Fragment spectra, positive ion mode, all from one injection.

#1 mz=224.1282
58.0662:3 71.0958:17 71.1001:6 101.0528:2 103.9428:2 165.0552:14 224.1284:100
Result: Ion formula C12H18NO3+; adduct and structure open. A better scan would help confirm this. RT 555 s.

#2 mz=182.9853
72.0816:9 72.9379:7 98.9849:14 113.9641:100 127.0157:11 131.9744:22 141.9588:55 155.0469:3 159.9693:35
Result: Likely inorganic or metal-containing ion. Estimated probability 0.80. RT 517 s.

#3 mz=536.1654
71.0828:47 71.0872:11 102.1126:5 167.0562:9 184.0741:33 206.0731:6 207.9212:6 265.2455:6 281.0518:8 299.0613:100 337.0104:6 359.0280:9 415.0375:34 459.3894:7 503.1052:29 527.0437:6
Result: Likely siloxane background ion. Estimated probability 0.95. RT 546 s.

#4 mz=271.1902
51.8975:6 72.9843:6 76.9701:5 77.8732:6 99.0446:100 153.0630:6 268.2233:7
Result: Best ion formula, uncertain: C15H27O4+. Estimated probability 0.71. RT 594 s.
Peak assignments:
- 99.0446 C5H7O2+

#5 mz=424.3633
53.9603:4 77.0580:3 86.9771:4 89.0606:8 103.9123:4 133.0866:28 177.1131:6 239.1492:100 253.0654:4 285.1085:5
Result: Likely Laureth-5, CCCCCCCCCCCCOCCOCCOCCOCCOCCO or a close isomer (C22H46O6, [M+NH4]+). Estimated probability 0.74. RT 597 s.
Possible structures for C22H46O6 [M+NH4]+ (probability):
- Laureth-5, CCCCCCCCCCCCOCCOCCOCCOCCOCCO (0.16)
- CCCCCCCCCCC(C)OCCOCCOCCOCCOCCO (0.16)
- none of these (0.68)
Peak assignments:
- 239.1492 C10H23O6+

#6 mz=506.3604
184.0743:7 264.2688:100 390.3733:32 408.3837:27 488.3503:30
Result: Probably CerP 26:1;O2, C26H52NO6P, as [M+H]+. Estimated probability 0.79. RT 595 s.
Peak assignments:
- 488.3503 C26H51NO5P+ (H2O lost)
- 408.3837 C26H50NO2+ (H3PO4 lost)
- 264.2688 C18H34N+

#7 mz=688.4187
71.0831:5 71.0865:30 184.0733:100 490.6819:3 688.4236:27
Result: Probably PS 29:3, C35H62NO10P, as [M+H]+. A better scan would help confirm this. Estimated probability 0.80. RT 534 s.
Peak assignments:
- 688.4236 C35H63NO10P+ precursor
- 71.0865 C5H11+

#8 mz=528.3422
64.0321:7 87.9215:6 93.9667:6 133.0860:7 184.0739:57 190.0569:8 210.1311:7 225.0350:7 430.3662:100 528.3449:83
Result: Tentatively the lipid CerP 26:1;O2 (C26H52NO6P, [M+Na]+). Estimated probability 0.51. RT 565 s.
Peak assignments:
- 528.3449 C26H52NNaO6P+ precursor
- 430.3662 C26H49NNaO2+ (H3PO4 lost)

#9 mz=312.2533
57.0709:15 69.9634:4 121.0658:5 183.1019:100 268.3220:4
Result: [M+NH4]+ of C18H30O3, probably NP-40, CC(C)(C)CC(C)(C)c1ccc(OCCOCCO)cc1. Likely class: Benzene and substituted derivatives. Estimated probability 0.81. RT 579 s.
Possible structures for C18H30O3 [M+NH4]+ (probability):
- NP-40, CC(C)(C)CC(C)(C)c1ccc(OCCOCCO)cc1 (0.81)
- none of these (0.19)
Peak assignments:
- 183.1019 C10H15O3+ (*c1ccc(OCCOCCO)cc1)
- 121.0658 C8H9O+
- 57.0709 C4H9+ (*C(C)(C)C)

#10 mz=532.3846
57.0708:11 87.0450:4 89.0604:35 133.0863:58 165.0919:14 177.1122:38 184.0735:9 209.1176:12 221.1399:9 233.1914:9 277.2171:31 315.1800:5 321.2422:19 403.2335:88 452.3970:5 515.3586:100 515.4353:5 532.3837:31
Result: [M+NH4]+ of C28H50O8, probably CC(C)(C)CC(C)(C)c1ccc(OCCOCCOCCOCCOCCOCCOCCO)cc1. Likely class: Benzene and substituted derivatives. Estimated probability 0.71. RT 556 s.
Possible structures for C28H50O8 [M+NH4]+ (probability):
- CC(C)(C)CC(C)(C)c1ccc(OCCOCCOCCOCCOCCOCCOCCO)cc1 (0.71)
- CCCCCC(C)(C)c1ccc(OCCOCCOCCOCCOCCOCCOCCO)cc1 (0.03)
- none of these (0.26)
Peak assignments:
- 532.3837 C28H54NO8+ precursor
- 515.3586 C28H51O8+ (NH3 lost)
- 403.2335 C20H35O8+ (*c1ccc(OCCOCCOCCOCCOCCOCCOCCO)cc1)
- 315.1800 C16H27O6+
- 277.2171 C18H29O2+ (*CCOCCOc1ccc(C(C)(C)CC(C)(C)C)cc1)
- 209.1176 C12H17O3+
- 165.0919 C10H13O2+
- 87.0450 C4H7O2+
- 57.0708 C4H9+ (*C(C)(C)C)

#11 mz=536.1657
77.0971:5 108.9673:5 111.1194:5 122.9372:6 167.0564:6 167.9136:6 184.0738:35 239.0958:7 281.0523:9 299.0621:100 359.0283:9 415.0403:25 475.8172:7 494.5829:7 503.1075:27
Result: Likely siloxane background ion. Estimated probability 0.95. RT 524 s.

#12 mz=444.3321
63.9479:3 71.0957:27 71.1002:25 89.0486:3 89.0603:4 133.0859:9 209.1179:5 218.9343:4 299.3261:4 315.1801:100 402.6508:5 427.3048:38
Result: Tentatively CC(C)(C)CC(C)(C)c1ccc(OCCOCCOCCOCCOCCO)cc1 (C24H42O6, [M+NH4]+). Likely class: Benzene and substituted derivatives. Estimated probability 0.70. RT 567 s.
Possible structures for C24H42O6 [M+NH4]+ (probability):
- CC(C)(C)CC(C)(C)c1ccc(OCCOCCOCCOCCOCCO)cc1 (0.70)
- CCCCCC(C)(C)c1ccc(OCCOCCOCCOCCOCCO)cc1 (0.03)
- none of these (0.27)
Peak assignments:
- 427.3048 C24H43O6+ (NH3 lost)
- 315.1801 C16H27O6+
- 209.1179 C12H17O3+

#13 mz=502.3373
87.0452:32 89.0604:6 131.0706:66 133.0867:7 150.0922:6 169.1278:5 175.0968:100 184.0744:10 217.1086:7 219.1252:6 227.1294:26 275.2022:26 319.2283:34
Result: Fragments with one fitting formula: 133.0867 C6H13O3+, 131.0706 C6H11O3+, 89.0604 C4H9O2+. No formula scored well. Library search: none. RT 582 s.

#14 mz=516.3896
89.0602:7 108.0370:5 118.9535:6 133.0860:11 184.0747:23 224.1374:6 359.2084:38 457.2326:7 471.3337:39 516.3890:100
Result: Precursor loses C2H7N to 471.3337. Fragments with one fitting formula: 133.0860 C6H13O3+, 89.0602 C4H9O2+. Commonly read as 133.0860 (polyethylene glycol unit), 89.0602 (polyethylene glycol unit), though other structures fit. No formula scored well. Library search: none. RT 566 s.

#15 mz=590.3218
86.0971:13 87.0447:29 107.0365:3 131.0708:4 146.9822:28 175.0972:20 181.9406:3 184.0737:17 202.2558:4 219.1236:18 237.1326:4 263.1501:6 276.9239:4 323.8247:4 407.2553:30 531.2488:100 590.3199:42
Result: Tentatively the lipid LPC 22:6 (C30H50NO7P, [M+Na]+). Estimated probability 0.60. RT 576 s.
Peak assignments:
- 590.3199 C30H50NNaO7P+ precursor
- 531.2488 C27H41NaO7P+ (C3H9N lost)
- 175.0972 C8H15O4+
- 146.9822 C2H5NaO4P+
- 87.0447 C4H7O2+
- 86.0971 C5H12N+

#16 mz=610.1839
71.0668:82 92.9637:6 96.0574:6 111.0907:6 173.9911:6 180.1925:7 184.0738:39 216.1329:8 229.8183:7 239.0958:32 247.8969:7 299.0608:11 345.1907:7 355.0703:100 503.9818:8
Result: Likely siloxane background ion. A better scan would help confirm this. Estimated probability 0.93. RT 554 s.

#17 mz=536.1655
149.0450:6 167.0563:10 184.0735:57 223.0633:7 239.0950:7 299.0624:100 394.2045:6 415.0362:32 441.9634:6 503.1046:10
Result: Likely siloxane background ion. Estimated probability 0.95. RT 591 s.

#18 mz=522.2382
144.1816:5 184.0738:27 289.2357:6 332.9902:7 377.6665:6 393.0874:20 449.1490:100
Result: Best ion formula, uncertain: C32H32N3O4+. Estimated probability 0.76. RT 521 s.
Peak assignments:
- 449.1490 C28H21N2O4+ (C4H11N lost)
- 393.0874 C24H13N2O4+

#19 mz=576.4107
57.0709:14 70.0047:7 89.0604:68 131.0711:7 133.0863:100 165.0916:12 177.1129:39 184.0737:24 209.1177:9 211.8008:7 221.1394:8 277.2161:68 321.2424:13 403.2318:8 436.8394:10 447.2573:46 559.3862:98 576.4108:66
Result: [M+NH4]+ of C30H54O9, probably Anapoe-X-114, CC(C)(C)CC(C)(C)c1ccc(OCCOCCOCCOCCOCCOCCOCCOCCO)cc1. Likely class: Benzene and substituted derivatives. Estimated probability 0.72. RT 553 s.
Possible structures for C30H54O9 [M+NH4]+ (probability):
- Anapoe-X-114, CC(C)(C)CC(C)(C)c1ccc(OCCOCCOCCOCCOCCOCCOCCOCCO)cc1 (0.72)
- CCCCCCCCc1ccc(OCCOCCOCCOCCOCCOCCOCCOCCO)cc1 (0.05)
- none of these (0.23)
Peak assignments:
- 576.4108 C30H58NO9+ precursor
- 559.3862 C30H55O9+ (NH3 lost)
- 447.2573 C22H39O9+ (*c1ccc(OCCOCCOCCOCCOCCOCCOCCOCCO)cc1)
- 403.2318 C20H35O8+
- 277.2161 C18H29O2+ (*CCOCCOc1ccc(C(C)(C)CC(C)(C)C)cc1)
- 221.1394 C10H21O5+ (*CCOCCOCCOCCOCCO)
- 209.1177 C12H17O3+
- 177.1129 C8H17O4+ (*CCOCCOCCOCCO)
- 165.0916 C10H13O2+
- 133.0863 C6H13O3+ (*CCOCCOCCO)
- 131.0711 C6H11O3+
- 89.0604 C4H9O2+ (*CCOCCO)

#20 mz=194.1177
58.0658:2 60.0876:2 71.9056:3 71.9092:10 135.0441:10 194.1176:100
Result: Ion C11H16NO2+, likely [M+H]+ of C11H15NO2; structure open. RT 537 s.

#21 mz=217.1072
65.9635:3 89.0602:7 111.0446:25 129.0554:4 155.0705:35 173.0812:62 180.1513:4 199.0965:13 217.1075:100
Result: Tentatively Lactone G (AA-DEG), O=C1CCCCC(=O)OCCOCCO1 (C10H16O5, [M+H]+). A better scan would help confirm this. Estimated probability 0.58. RT 536 s.
Possible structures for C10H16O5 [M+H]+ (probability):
- Lactone G (AA-DEG), O=C1CCCCC(=O)OCCOCCO1 (0.58)
- none of these (0.42)
Peak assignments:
- 217.1075 C10H17O5+ precursor
- 199.0965 C10H15O4+ (H2O lost)
- 173.0812 C8H13O4+ (C2H4O lost)
- 155.0705 C8H11O3+ (C2H6O2 lost)
- 129.0554 C6H9O3+ (C4H8O2 lost)
- 111.0446 C6H7O2+
- 89.0602 C4H9O2+

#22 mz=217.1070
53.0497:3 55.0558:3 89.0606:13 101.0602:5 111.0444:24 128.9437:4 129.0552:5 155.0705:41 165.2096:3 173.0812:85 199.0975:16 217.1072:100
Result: Ion formula C10H17O5+; adduct and structure open. A better scan would help confirm this. Estimated probability 0.97. RT 590 s.
Peak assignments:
- 217.1072 C10H17O5+ precursor
- 199.0975 C10H15O4+ (H2O lost)
- 173.0812 C8H13O4+ (C2H4O lost)
- 155.0705 C8H11O3+ (C2H6O2 lost)
- 129.0552 C6H9O3+ (C4H8O2 lost)
- 111.0444 C6H7O2+
- 101.0602 C5H9O2+
- 89.0606 C4H9O2+

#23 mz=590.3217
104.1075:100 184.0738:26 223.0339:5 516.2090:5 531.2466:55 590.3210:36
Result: Probably LPC 22:6, C30H50NO7P, as [M+Na]+. Estimated probability 0.80. RT 598 s.
Peak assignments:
- 590.3210 C30H50NNaO7P+ precursor
- 531.2466 C27H41NaO7P+ (C3H9N lost)
- 223.0339 C5H13NaO6P+
- 104.1075 C5H14NO+

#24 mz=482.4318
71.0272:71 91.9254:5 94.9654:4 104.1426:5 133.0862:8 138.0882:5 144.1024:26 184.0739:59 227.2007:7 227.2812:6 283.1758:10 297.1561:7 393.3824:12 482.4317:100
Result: Fragments with one fitting formula: 144.1024 C7H14NO2+, 133.0862 C6H13O3+. No formula scored well. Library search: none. RT 595 s.

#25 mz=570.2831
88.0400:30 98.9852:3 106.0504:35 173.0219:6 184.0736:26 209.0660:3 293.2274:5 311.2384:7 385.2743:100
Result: Probably LPS 22:6, C28H44NO9P, as [M+H]+. Estimated probability 0.84. RT 556 s.
Peak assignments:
- 385.2743 C25H37O3+
- 311.2384 C22H31O+
- 293.2274 C22H29+
- 173.0219 C3H10O6P+
- 106.0504 C3H8NO3+
- 88.0400 C3H6NO2+

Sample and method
Source: Mus musculus
Acquired on: Q Exactive
Extract: chloroform lipid extract, 3x diluted
Genotype: wild type
Material: whole brain
Dataset: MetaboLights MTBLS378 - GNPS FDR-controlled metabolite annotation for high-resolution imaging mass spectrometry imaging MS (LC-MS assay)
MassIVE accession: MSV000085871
